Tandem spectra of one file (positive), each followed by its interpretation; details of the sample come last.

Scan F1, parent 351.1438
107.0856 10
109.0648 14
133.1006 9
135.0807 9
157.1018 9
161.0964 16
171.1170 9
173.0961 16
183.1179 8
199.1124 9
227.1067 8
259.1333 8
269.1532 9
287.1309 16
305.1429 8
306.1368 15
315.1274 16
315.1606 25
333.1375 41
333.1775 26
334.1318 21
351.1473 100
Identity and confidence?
Fragments with one fitting formula: 171.1170 C13H15+, 157.1018 C12H13+, 135.0807 C9H11O+, 133.1006 C10H13+, 109.0648 C7H9O+, 107.0856 C8H11+. It comes off at 4.0 min.

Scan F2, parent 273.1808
96.0808 6 C6H10N+
111.0441 10 C6H7O2+
114.0914 100 C6H12NO+
115.0753 5 C6H11O2+
131.1180 5 C6H15N2O+
143.0703 3
206.1175 5 C12H16NO2+
224.1281 7 C12H18NO3+
241.1547 18 C12H21N2O3+
255.1128 7
273.1826 6 C13H25N2O4+ (precursor)
Annotation?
C13H25N2O4+; most likely C13H24N2O4 as [M+H]+. No structure assigned. Class: Fatty Acyls. Estimated probability 0.99. It comes off at 3.9 min.
Ranked candidates for C13H24N2O4 [M+H]+: 7% NC(=O)CCCCCNC(=O)CCCCCC(=O)O (in silico); 5% COC(=O)CCCCC(=O)NCCCCCC(N)=O (in silico); 88% something else

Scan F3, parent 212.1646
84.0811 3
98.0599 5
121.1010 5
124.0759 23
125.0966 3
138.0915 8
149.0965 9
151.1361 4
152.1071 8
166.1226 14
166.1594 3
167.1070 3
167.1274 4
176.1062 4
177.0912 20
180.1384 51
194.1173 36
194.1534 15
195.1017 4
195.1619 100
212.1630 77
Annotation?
Losses from the precursor: H2O to 194.1534, CH4O to 180.1384, C2H6O to 166.1226. Fragments with one fitting formula: 166.1226 C10H16NO+, 152.1071 C9H14NO+, 138.0915 C8H12NO+, 124.0759 C7H10NO+. It comes off at 4.0 min.

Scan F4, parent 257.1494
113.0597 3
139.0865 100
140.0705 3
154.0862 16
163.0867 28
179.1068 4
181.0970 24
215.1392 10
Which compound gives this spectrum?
Formula candidates: C12H21N2O4+ 0.65. The first would be C12H20N2O4 as [M+H]+. If C12H21N2O4+: fragments: 215.1392 C10H19N2O3+, 181.0970 C9H13N2O2+, 163.0867 C9H11N2O+, 154.0862 C8H12NO2+, 139.0865 C7H11N2O+. It comes off at 3.9 min.

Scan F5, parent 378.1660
95.0607 10 C5H7N2+
96.0445 55 C5H6NO+
96.0808 20 C6H10N+
113.0711 20 C5H9N2O+
125.0710 51 C6H9N2O+
137.0710 49 C7H9N2O+
138.0552 41 C7H8NO2+
155.0816 100 C7H11N2O2+
161.0966 8 C11H13O+
167.0816 70 C8H11N2O2+
196.1084 37 C9H14N3O2+
197.0922 77 C9H13N2O3+
223.1319 38 C11H17N3O2+•
235.1335 8 C14H19O3+
256.1291 39 C11H18N3O4+
332.1541 8
342.1742 10
360.1424 34
360.1844 24
360.2206 19
361.1336 19
361.1751 12
What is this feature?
Tentative composition C18H24N3O6+. Estimated probability 0.84. It comes off at 4.0 min.

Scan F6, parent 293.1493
124.0757 14 C7H10NO+
126.0914 4 C7H12NO+
136.0758 4 C8H10NO+
138.0914 5 C8H12NO+
159.1167 5 C12H15+
163.0756 12 C10H11O2+
171.1167 4 C13H15+
173.0964 4 C12H13O+
177.1025 5 C10H13N2O+
187.1114 8 C13H15O+
202.1229 4 C13H16NO+
205.1217 16 C13H17O2+
229.1225 5
230.1168 9 C14H16NO2+
247.1416 6
248.1279 13 C14H18NO3+
258.1123 5 C15H16NO3+
261.1232 6 C14H17N2O3+
275.1377 28
275.1732 9
276.1224 33 C15H18NO4+
293.1484 100 C15H21N2O4+ (precursor)
Which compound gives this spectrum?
C15H21N2O4+; most likely C15H20N2O4 as [M+H]+. No structure assigned. Estimated probability 0.72. It comes off at 3.9 min.
Ranked candidates for C15H20N2O4 [M+H]+: 17% Bripiodionen, CC(C)C1OC(=C2C(=O)C(CC(N)=O)N=C2O)C=CC1C; 9% Epiderstatin, CC1CC(C)C(O)=NC1=CC(=O)CC1CC(=O)N=C(O)C1; 74% something else

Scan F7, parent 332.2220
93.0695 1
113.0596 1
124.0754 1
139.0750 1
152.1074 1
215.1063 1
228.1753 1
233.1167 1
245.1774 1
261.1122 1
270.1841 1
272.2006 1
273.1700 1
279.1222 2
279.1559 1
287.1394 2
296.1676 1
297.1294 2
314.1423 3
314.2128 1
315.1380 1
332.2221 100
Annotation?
Tentative composition C20H30NO3+. It comes off at 3.9 min.

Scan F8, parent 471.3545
83.0858 2 C6H11+
100.1120 23 C6H14N+
111.0437 1 C6H7O2+
114.0911 3 C6H12NO+
128.0705 3 C6H10NO2+
139.0860 1
182.1544 4 C11H20NO+
209.1649 12 C12H21N2O+
210.1489 18 C12H20NO2+
226.1918 1 C12H24N3O+
227.1754 4 C12H23N2O2+
228.1597 5 C12H22NO3+
245.1860 3 C12H25N2O3+
322.2472 1
336.2308 1
337.2121 3
343.3057 2 C18H39N4O2+
358.2712 1
435.3326 2 C24H43N4O3+
436.1676 1
453.3455 8
471.3540 100 C24H47N4O5+ (precursor)
What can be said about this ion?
Tentatively NCCCCCCNC(=O)CCCCC(=O)NCCCCCCNC(=O)CCCCC(=O)O or a related isomer (C24H46N4O5, [M+H]+). Estimated probability 0.52. It comes off at 4.0 min.
Ranked candidates for C24H46N4O5 [M+H]+: 40% NCCCCCCNC(=O)CCCCC(=O)NCCCCCCNC(=O)CCCCC(=O)O; 60% something else

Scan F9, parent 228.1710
81.0699 4 C6H9+
97.8607 3
98.0963 15 C6H12N+
100.0763 4 C5H10NO+
100.1121 17 C6H14N+
101.1155 15
107.0853 5 C8H11+
119.0849 4 C9H11+
126.0916 3 C7H12NO+
130.0650 6
151.0749 3
154.0866 4 C8H12NO2+
163.9412 4
168.1383 15 C10H18NO+
182.1178 4 C10H16NO2+
186.1487 15 C10H20NO2+
193.0858 4
210.0932 4
210.1484 6
210.1682 5
211.0959 16
228.1710 100 C11H22N3O2+ (precursor)
Best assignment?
C11H22N3O2+; most likely C11H21N3O2 as [M+H]+. No structure assigned. This scan alone may not settle the call. Estimated probability 0.79. It comes off at 4.0 min.

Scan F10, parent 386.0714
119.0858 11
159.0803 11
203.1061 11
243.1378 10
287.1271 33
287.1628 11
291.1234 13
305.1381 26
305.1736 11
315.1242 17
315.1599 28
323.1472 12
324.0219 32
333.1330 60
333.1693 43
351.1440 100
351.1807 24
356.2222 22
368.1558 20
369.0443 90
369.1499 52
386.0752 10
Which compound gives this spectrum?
Losses from the precursor: NH3 to 369.0443. Fragments with one fitting formula: 119.0858 C9H11+. It comes off at 4.0 min.

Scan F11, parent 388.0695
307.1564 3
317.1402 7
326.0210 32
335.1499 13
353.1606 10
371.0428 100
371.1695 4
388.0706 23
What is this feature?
Formula candidates: C18H15ClN3O5+ 0.59. The first would be C18H14ClN3O5 as [M+H]+. If C18H15ClN3O5+: peaks explained: 371.0428 C18H12ClN2O5+, 326.0210 C17H9ClNO4+. Losses from the precursor: NH3 to 371.0428. It comes off at 4.0 min.

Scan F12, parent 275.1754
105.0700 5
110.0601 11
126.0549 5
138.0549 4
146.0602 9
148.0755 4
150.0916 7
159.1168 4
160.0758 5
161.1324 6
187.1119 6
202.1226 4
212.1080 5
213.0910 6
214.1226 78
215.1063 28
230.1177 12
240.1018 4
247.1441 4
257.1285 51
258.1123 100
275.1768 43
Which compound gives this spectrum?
Likely calcium adduct ion: CaC10H27N4O2+. Estimated probability 0.58. It comes off at 3.8 min.

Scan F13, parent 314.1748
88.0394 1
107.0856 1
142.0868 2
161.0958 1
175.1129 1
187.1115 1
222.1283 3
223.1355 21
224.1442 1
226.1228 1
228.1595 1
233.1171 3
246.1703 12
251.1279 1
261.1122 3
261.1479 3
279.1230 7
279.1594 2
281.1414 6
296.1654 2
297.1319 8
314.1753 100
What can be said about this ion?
Fragments with one fitting formula: 142.0868 C7H12NO2+, 107.0856 C8H11+. It comes off at 3.9 min.

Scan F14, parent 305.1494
105.0695 4 C8H9+
109.0651 2 C7H9O+
124.0753 3 C7H10NO+
133.1016 2 C10H13+
135.0803 2 C9H11O+
136.0754 5 C8H10NO+
157.1013 5 C12H13+
159.0804 3 C11H11O+
161.0955 3 C11H13O+
161.1074 16 C10H13N2+
171.1166 4 C13H15+
173.0961 2 C12H13O+
187.1117 4 C13H15O+
214.1221 3 C14H16NO+
243.1488 3 C15H19N2O+
259.1417 7
260.1273 4 C15H18NO3+
261.1599 5 C15H21N2O2+
287.1376 18
287.1707 6
288.1212 3
305.1481 100 C16H21N2O4+ (precursor)
Annotation?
Tentative composition C16H21N2O4+. Estimated probability 0.81. It comes off at 3.9 min.
Ranked candidates for C16H20N2O4 [M+H]+: 8% O=C1CC2OCC=C3CN4CCC5(C(=O)O)C(N1)C2C3CC45; 5% CC1CCC2C(OC(=O)C23CCN=N3)C2(C)C(=O)C=CC12O; 87% something else

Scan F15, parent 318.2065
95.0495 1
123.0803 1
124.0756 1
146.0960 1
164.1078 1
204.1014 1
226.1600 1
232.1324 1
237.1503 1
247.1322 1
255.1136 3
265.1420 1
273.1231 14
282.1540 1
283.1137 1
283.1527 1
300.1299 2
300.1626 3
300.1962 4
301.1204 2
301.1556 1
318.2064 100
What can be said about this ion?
Tentative composition C19H28NO3+. This scan alone may not settle the call. It comes off at 3.9 min.

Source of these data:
Source given for the study: environmental samples
Mass spectrometer: Q Exactive
Material: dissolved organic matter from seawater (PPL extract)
Extract: solid phase extraction (PPL), methanol
Method: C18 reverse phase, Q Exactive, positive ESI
Project: Lab ETNP 2017 and 2018
